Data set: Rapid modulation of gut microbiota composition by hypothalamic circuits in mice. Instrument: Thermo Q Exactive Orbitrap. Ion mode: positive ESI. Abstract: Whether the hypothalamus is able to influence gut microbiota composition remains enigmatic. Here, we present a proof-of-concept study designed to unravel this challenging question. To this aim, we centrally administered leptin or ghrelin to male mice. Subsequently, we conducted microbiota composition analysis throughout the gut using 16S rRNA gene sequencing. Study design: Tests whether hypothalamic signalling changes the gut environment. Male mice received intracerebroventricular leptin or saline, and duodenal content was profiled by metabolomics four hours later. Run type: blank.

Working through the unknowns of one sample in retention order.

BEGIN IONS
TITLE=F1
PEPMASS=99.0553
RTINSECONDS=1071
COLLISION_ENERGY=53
99.0555 100 C4H7N2O+ precursor
56.0499 11 C3H6N+ (HNCO lost)
84.0319 8
81.0447 7 C4H5N2+ (H2O lost)
58.0653 5
END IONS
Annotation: Ion C4H7N2O+, likely [M+H]+ of C4H6N2O; structure open. Estimated probability 0.74.

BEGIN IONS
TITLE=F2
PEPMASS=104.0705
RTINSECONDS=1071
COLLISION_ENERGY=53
62.0602 100 C2H8NO+ (C2H2O lost)
58.0655 78 C3H8N+ (CH2O2 lost)
60.0809 69 C3H10N+ (CO2 lost)
86.0601 56 C4H8NO+ (H2O lost)
72.0444 38 C3H6NO+ (CH4O lost)
END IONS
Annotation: Ion C4H10NO2+, likely [M+H]+ of C4H9NO2; structure open. Estimated probability 0.82. The spectrum may be mixed.

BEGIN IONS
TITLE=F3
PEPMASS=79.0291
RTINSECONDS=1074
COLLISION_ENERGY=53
52.0186 100 C3H2N+ (HCN lost)
63.9979 21
79.0291 8 C4H3N2+ precursor
67.7747 7
63.5239 6
62.1560 6
56.5928 6
58.7632 6
56.6148 6
53.3274 5
END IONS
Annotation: Ion C4H3N2+, likely [M+H]+ of C4H2N2; structure open. Estimated probability 0.93.
Structure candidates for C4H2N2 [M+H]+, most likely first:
- fumaronitrile, N#CC=CC#N 0.21
- something else 0.79

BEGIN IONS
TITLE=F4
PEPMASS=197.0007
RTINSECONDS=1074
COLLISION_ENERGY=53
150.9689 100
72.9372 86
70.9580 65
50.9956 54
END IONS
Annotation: Likely inorganic or metal-containing ion. Estimated probability 0.65.

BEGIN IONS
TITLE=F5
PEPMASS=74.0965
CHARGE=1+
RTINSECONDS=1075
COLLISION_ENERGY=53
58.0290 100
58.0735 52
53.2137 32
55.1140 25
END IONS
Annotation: Best ion formula, uncertain: C4H12N+. Some main peaks are unassigned, so the spectrum may be mixed.

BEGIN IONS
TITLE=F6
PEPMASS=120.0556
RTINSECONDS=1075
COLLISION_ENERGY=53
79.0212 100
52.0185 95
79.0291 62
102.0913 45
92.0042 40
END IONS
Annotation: Ion formula C6H6N3+; adduct and structure open.

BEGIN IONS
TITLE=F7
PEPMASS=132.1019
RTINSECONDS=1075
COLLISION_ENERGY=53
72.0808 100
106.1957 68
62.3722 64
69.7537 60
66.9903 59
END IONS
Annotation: Ion formula C6H14NO2+; adduct and structure open. This scan alone may not settle the call. Some main peaks are unassigned, so the spectrum may be mixed.

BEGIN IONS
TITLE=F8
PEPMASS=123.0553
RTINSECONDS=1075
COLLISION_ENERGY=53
123.0554 100 C6H7N2O+ precursor
95.0605 26 C5H7N2+ (CO lost)
80.0494 19 C5H6N+ (HNCO lost)
92.0030 12
65.0414 11
END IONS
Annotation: Ion C6H7N2O+, likely [M+H]+ of C6H6N2O; structure open. Estimated probability 0.76.
Structure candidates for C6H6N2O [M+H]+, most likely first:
- Isonicotinamide, NC(=O)c1ccncc1 0.26
- 6,7-dihydro-[1,2]oxazolo[4,5-c]pyridine, C1=NCCc2oncc21 0.04
- something else 0.70

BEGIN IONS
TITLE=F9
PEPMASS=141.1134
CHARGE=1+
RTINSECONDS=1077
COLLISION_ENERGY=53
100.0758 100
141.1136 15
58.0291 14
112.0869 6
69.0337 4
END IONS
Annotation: Ion formula C6H13N4+; adduct and structure open.

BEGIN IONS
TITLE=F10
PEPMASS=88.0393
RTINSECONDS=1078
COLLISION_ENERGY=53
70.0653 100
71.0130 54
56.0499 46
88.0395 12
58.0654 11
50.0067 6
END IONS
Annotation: Ion formula C3H6NO2+; adduct and structure open. The spectrum may be mixed.

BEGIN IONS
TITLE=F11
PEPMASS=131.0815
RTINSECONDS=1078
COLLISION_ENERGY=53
92.0024 100
131.0815 79 C5H11N2O2+ precursor
56.0499 65 C3H6N+ (C2H5NO2 lost)
99.0554 57 C4H7N2O+ (CH4O lost)
89.0430 47
74.0600 44 C3H8NO+ (C2H3NO lost)
END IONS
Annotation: Ion C5H11N2O2+, likely [M+H]+ of C5H10N2O2; structure open. Estimated probability 0.71. The spectrum may be mixed.

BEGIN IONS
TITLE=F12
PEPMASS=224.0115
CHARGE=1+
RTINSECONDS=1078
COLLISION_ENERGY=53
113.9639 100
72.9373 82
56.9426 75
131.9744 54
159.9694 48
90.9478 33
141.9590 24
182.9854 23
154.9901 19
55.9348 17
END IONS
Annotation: Likely inorganic or metal-containing ion. Estimated probability 0.80. The spectrum may be mixed.

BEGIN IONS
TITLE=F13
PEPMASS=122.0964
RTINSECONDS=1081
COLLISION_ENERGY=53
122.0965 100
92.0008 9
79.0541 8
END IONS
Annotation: Ion formula C8H12N+; adduct and structure open. This scan alone may not settle the call.

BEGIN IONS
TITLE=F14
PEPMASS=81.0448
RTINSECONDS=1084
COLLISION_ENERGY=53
54.0343 100 C3H4N+ (HCN lost)
81.0448 51 C4H5N2+ precursor
53.9979 32
END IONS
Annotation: Ion C4H5N2+, likely [M+H]+ of C4H4N2; structure open. Estimated probability 0.88.
Structure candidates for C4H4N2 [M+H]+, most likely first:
- Pyrimidine, c1cncnc1 0.29
- Pyridazine, c1ccnnc1 0.07
- Pyrazine, c1cnccn1 0.07
- something else 0.57

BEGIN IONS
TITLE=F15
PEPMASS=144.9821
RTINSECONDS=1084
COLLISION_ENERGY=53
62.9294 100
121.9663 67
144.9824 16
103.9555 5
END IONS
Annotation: Likely inorganic or metal-containing ion. Estimated probability 0.80.

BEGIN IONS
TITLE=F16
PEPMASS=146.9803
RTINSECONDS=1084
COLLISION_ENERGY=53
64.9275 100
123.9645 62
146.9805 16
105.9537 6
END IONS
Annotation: Likely inorganic or metal-containing ion. Estimated probability 0.80.

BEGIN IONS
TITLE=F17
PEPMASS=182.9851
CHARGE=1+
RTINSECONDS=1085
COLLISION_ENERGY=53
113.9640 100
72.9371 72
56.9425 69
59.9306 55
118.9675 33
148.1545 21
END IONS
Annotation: Likely inorganic or metal-containing ion. Estimated probability 0.80.

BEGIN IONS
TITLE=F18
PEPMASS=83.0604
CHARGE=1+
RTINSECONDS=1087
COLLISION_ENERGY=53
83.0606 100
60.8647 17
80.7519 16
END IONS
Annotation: Ion formula C4H7N2+; adduct and structure open. This scan alone may not settle the call.

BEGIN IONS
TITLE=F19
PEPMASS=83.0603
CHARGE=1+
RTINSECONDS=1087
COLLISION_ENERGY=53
56.0497 100 C3H6N+ (HCN lost)
52.6614 76
END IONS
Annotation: Ion C4H7N2+, likely [M+H]+ of C4H6N2; structure open. This scan alone may not settle the call. Estimated probability 0.73.
Structure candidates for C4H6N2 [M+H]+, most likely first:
- Fomepizole, Cc1cn[nH]c1 0.33
- 1-Methylimidazole, Cn1ccnc1 0.06
- 4-methylimidazole, Cc1cnc[nH]1 0.03
- something else 0.58

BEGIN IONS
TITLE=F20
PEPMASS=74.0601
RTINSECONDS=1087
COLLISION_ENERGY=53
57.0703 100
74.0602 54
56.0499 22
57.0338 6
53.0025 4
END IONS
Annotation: Ion C3H8NO+, likely [M+H]+ of C3H7NO; structure open. The spectrum may be mixed.

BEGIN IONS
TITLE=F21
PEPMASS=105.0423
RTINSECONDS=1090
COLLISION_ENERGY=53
64.0160 100 C2H3NNa+ (C2H3N lost)
65.1630 5
55.5123 5
END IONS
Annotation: Ion formula C4H6N2Na+; adduct and structure open. Another ion of the same compound would help confirm this. Estimated probability 0.98.

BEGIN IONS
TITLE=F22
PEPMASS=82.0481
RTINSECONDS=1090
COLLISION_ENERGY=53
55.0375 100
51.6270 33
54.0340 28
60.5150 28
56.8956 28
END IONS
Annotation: Ion formula C4H5N2+; adduct and structure open. What was isolated is the M+1 isotope of that ion.

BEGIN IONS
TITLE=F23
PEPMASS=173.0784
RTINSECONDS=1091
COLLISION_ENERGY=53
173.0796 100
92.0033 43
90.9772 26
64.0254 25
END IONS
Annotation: Best ion formula, uncertain: C6H14NaO4+. Another ion of the same compound would help confirm this.

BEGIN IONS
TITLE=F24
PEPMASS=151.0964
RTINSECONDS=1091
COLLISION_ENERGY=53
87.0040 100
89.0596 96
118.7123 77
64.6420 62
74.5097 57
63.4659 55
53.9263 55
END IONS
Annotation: Best ion formula, uncertain: C6H15O4+. Some main peaks are unassigned, so the spectrum may be mixed.

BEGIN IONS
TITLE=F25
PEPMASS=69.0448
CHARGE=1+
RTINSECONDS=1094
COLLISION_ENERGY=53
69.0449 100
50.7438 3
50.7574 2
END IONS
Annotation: Ion formula C3H5N2+; adduct and structure open. Possibly formed in the source.

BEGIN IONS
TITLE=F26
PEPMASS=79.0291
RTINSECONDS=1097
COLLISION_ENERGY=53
52.0186 100 C3H2N+ (HCN lost)
63.9979 29
79.0291 14 C4H3N2+ precursor
61.0110 10
63.7847 5
END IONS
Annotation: Ion C4H3N2+, likely [M+H]+ of C4H2N2; structure open. Estimated probability 0.97.
Structure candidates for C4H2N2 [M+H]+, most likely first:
- fumaronitrile, N#CC=CC#N 0.23
- something else 0.77

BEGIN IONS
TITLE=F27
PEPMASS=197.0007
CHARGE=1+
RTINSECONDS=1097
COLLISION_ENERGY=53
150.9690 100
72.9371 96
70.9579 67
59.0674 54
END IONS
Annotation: Likely inorganic or metal-containing ion. Estimated probability 0.65.

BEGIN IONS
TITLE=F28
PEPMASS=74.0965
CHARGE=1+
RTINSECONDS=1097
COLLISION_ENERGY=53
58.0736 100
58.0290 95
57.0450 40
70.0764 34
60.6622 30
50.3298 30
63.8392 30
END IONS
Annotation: Best ion formula, uncertain: C4H12N+. Some main peaks are unassigned, so the spectrum may be mixed.

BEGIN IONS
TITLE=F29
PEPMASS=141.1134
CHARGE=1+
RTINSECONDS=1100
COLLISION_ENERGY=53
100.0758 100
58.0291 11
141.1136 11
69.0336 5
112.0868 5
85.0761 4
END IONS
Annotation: Ion formula C6H13N4+; adduct and structure open.

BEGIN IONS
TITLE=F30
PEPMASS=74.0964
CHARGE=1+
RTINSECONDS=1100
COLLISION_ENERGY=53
58.0655 100 C3H8N+ (CH4 lost)
72.3935 14
72.0583 14
51.0924 12
END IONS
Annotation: Ion C4H12N+, likely [M+H]+ of C4H11N; structure open. Class: Organonitrogen compounds. This scan alone may not settle the call. Estimated probability 0.79.
Structure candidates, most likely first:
- N-methylpropylamine, CCCNC as [M+H]+ 0.12
- Diethylamine, CCNCC as [M+H]+ 0.06
- N-Butylamine, CCCCN as [M+H]+ 0.06
- Tetramethylammonium, C[N+](C)(C)C as [M]+ 0.04
- something else 0.72
